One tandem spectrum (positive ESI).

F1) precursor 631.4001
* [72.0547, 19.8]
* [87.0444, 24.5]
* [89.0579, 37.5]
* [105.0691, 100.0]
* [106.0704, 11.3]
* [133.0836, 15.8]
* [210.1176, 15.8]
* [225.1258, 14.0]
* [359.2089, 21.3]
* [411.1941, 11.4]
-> Low-mass fragments fit 105.0691 C8H9+, 87.0444 C4H7O2+, 72.0547 C2H6N3+. Elutes at 2.9 min.

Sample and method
Mass spectrometer: 6560 Q-TOF LC/MS
Preparation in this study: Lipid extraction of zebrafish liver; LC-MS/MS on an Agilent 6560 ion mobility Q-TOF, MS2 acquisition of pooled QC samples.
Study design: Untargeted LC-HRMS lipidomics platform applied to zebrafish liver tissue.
Run type: pooled QC
Dataset: Lipidomics of zebrafish liver tissues
Tags: lipidomics
Accession: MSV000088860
